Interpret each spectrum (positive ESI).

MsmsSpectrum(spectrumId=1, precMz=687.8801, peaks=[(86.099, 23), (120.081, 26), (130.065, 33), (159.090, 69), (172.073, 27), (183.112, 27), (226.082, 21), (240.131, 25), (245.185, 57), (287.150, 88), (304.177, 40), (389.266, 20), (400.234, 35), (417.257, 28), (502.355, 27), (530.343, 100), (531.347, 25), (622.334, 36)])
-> Low-mass fragments fit 130.065 C9H8N+, 120.081 C8H10N+. Eluted at 4.3 min.

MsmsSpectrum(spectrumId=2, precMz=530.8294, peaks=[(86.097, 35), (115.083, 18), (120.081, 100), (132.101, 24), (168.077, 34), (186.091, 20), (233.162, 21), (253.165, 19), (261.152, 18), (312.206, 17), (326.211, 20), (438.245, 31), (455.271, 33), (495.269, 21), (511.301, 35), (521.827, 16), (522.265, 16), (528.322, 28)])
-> Low-mass fragments fit 120.081 C8H10N+, 86.097 C5H12N+. Eluted at 4.3 min.

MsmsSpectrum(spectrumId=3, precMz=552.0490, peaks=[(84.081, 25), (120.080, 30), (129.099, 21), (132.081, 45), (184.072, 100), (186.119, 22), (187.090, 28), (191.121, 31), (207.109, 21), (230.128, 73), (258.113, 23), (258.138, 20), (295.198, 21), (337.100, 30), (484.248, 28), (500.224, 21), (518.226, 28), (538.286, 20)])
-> Low-mass fragments fit 132.081 C9H10N+, 120.080 C8H10N+, 84.081 C5H10N+. Eluted at 4.4 min.

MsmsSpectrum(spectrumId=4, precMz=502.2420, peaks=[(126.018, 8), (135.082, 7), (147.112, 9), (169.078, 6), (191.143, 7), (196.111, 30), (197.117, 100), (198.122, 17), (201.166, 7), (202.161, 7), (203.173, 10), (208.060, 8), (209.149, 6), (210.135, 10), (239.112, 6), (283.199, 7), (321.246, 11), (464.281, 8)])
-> Low-mass fragments fit 147.112 C6H15N2O2+, 126.018 C5H4NO3+. Eluted at 4.4 min.

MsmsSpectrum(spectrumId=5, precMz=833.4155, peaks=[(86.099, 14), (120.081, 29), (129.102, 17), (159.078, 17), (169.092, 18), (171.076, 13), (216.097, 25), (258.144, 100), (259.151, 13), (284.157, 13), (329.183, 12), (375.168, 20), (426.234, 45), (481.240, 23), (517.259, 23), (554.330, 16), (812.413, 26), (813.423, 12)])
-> Low-mass fragments fit 129.102 C6H13N2O+, 120.081 C8H10N+. Eluted at 4.5 min.

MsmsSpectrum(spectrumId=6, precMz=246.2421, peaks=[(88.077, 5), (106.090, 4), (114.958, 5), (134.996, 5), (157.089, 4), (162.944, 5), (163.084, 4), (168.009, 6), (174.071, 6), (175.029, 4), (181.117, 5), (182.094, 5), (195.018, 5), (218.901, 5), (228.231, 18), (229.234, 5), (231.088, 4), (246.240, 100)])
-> The ion is C14H32NO2+. Eluted at 4.5 min.

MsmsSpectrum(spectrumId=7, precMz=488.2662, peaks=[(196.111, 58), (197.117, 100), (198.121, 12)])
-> Ion formula probably C27H38NO7+. This scan alone may not settle the call. Eluted at 4.6 min.
Peak assignments: 197.117: C11H17O3+; 196.111: C14H14N+

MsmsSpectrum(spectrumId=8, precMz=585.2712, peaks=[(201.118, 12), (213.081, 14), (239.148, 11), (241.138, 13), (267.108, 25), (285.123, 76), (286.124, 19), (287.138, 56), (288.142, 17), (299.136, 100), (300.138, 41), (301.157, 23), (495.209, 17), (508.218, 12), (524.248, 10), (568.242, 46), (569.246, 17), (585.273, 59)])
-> Ion formula probably C33H37N4O6+. Likely class: Tetrapyrroles and derivatives. Eluted at 4.8 min.
Ranked candidates for C33H36N4O6 [M+H]+: C=CC1=C(C)C(=O)NC1=Cc1[nH]c(Cc2[nH]c(C=C3N=C4OCCC4=C3C)c(C)c2CCC(=O)O)c(CCC(=O)O)c1C: 0.14; C=C=c1c(C)c(O)[nH]c1=Cc1[nH]c(Cc2[nH]c(C=c3[nH]c(O)c(C)c3=C=C)c(C)c2CCC(=O)O)c(CCC(=O)O)c1C: 0.13; Lumirubin, C=CC1=C(C)C(=Cc2[nH]c(CC3=C(CCC(=O)O)C4(C)CC=C5C(=CC4=N3)NC(=O)C5C)c(CCC(=O)O)c2C)NC1=O: 0.11; CC=C1C(=Cc2[nH]c(C=c3[nH]c4c(c3CCC(=O)O)CCC3=C(CC)C(=O)N=C3C=4)c(CCC(=O)O)c2C)NC(=O)C1C: 0.04; something else: 0.58
Peak assignments: 585.273: precursor; 568.242: C33H34N3O6+; 301.157: C22H21O+; 287.138: C16H19N2O3+; 286.124: C20H16NO+; 285.123: C16H17N2O3+; 267.108: C11H15N4O4+; 241.138: C8H21N2O6+; 239.148: C10H23O6+; 213.081: C4H13N4O6+

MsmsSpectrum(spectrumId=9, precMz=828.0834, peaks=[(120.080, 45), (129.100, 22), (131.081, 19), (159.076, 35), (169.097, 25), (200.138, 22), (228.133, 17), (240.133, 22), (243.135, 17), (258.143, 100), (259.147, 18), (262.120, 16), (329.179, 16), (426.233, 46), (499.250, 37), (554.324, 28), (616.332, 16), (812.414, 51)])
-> Low-mass fragments fit 159.076 C6H11N2O3+, 131.081 C5H11N2O2+, 120.080 C8H10N+. Eluted at 4.8 min.

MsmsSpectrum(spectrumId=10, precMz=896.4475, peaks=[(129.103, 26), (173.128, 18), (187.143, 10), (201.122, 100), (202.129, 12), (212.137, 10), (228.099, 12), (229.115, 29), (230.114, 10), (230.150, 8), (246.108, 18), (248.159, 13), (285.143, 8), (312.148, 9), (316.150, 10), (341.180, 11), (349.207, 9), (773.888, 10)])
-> Low-mass fragments fit 129.103 C6H13N2O+. Eluted at 4.9 min.

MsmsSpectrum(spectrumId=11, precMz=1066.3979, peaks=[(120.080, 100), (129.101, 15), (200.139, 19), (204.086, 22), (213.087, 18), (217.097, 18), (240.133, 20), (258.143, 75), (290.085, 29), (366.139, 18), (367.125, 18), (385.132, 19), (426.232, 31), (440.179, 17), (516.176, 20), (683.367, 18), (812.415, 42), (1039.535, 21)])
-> Low-mass fragments fit 120.080 C8H10N+. Eluted at 5.1 min.

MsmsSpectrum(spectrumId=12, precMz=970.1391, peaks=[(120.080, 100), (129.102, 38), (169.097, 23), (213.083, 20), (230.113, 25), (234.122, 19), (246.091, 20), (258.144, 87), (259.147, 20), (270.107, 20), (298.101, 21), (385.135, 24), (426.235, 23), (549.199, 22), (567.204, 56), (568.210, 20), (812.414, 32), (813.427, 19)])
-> Low-mass fragments fit 120.080 C8H10N+. Eluted at 5.1 min.

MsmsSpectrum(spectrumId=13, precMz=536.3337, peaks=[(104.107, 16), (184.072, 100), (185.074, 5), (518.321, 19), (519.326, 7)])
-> Ion C26H51NO8P+, likely [M+H]+ of C26H50NO8P; structure open. Likely class: Glycerophospholipids. Eluted at 5.3 min.
Peak assignments: 518.321: C26H49NO7P+; 104.107: C5H14NO+

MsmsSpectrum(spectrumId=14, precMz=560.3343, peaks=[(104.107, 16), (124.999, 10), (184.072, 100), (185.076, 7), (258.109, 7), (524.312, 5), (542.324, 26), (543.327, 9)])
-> Ion C28H51NO8P+, likely [M+H]+ of C28H50NO8P; structure open. Likely class: Glycerophospholipids. Eluted at 5.5 min.
Peak assignments: 542.324: C28H49NO7P+; 524.312: C28H47NO6P+; 258.109: C8H21NO6P+; 124.999: C2H6O4P+; 104.107: C5H14NO+

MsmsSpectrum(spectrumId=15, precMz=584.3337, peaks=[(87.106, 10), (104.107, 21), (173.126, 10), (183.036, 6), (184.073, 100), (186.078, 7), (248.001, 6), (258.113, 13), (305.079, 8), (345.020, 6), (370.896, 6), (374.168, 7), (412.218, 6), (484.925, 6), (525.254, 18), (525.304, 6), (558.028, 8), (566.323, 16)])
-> Tentatively the lipid PC 22:5 (C30H50NO8P, [M+H]+). Eluted at 5.5 min.
Peak assignments: 566.323: C30H49NO7P+; 104.107: C5H14NO+

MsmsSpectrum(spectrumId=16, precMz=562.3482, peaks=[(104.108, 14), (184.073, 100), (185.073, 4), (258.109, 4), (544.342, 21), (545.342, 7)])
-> Ion C28H53NO8P+, likely [M+H]+ of C28H52NO8P; structure open. This scan alone may not settle the call. Eluted at 5.6 min.
Peak assignments: 258.109: C8H21NO6P+

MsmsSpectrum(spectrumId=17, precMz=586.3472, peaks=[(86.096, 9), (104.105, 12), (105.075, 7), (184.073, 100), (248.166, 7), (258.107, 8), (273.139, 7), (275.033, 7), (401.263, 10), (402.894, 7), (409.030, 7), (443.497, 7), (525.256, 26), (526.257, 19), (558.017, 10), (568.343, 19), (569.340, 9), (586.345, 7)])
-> Probably PC 22:4, C30H52NO8P, as [M+H]+. Eluted at 5.6 min.
Peak assignments: 586.345: precursor; 401.263: C18H42O7P+; 86.096: C5H12N+

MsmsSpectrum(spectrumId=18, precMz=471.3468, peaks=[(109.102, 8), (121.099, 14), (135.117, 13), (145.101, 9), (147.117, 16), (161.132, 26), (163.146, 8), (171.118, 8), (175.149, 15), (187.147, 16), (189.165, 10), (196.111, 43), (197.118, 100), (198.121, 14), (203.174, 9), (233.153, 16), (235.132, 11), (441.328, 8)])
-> Ion C30H47O4+, likely [M+H]+ of C30H46O4; structure open. Eluted at 5.7 min.
Peak assignments: 235.132: C14H19O3+; 233.153: C15H21O2+; 197.118: C11H17O3+; 187.147: C14H19+; 161.132: C12H17+; 147.117: C11H15+; 145.101: C11H13+; 135.117: C10H15+; 109.102: C8H13+

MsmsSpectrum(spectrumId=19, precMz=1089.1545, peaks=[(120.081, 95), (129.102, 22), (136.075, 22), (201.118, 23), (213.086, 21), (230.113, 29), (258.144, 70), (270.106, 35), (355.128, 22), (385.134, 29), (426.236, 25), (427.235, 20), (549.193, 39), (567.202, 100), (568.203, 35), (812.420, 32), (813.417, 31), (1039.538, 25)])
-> Low-mass fragments fit 129.102 C6H13N2O+, 120.081 C8H10N+. Eluted at 5.9 min.

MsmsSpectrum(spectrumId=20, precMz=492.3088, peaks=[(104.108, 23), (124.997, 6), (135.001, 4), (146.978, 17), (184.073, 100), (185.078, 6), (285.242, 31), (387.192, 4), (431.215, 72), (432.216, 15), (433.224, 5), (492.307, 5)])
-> Ion C24H47NO7P+, likely [M+H]+ of C24H46NO7P; structure open. Likely class: Glycerophospholipids. This scan alone may not settle the call. Eluted at 5.9 min.
Peak assignments: 492.307: precursor; 285.242: C17H33O3+

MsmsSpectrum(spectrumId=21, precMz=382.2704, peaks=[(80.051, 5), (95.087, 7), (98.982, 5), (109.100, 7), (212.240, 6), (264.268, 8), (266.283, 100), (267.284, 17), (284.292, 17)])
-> The ion is C18H41NO5P+. Eluted at 6.0 min.

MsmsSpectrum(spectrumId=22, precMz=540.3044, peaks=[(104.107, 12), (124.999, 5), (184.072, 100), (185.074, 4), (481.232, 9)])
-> Ion formula probably C26H48NNaO7P+. Eluted at 6.0 min.
Peak assignments: 481.232: C23H39NaO7P+; 104.107: C5H14NO+

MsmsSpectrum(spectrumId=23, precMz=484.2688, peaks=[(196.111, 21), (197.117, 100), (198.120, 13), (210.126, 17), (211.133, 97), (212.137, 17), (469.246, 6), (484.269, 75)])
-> Tentatively the lipid LPS 15:0 (C21H42NO9P, [M+H]+). This scan alone may not settle the call. Eluted at 6.0 min.
Peak assignments: 484.269: precursor; 211.133: C12H19O3+; 210.126: C15H16N+; 197.117: C11H17O3+; 196.111: C14H14N+

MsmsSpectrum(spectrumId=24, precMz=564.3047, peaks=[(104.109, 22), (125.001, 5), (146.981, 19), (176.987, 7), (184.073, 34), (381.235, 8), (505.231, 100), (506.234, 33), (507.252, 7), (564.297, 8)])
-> Probably LPC 20:5, C28H48NO7P, as [M+Na]+. Eluted at 6.0 min.
Peak assignments: 505.231: C25H39NaO7P+; 146.981: C2H5NaO4P+

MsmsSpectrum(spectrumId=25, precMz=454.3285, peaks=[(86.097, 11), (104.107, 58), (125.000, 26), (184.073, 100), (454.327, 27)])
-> Probably LPC O-14:0, C22H48NO6P, as [M+H]+. Eluted at 6.1 min.
Peak assignments: 454.327: precursor; 125.000: C2H6O4P+; 104.107: C5H14NO+

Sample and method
Sample origin: Mus musculus
Instrument: impact
Study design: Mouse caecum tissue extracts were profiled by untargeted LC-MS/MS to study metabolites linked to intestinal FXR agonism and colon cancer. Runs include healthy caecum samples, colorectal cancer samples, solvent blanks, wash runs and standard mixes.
Health: colorectal cancer
Method: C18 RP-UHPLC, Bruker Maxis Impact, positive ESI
Material: caecum tissue
Extract: methanol-water (1:1)
Dataset: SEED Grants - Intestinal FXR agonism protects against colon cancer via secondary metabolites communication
Keywords: SEED Grants, Mouse, GNPS, Metabolomics
Repository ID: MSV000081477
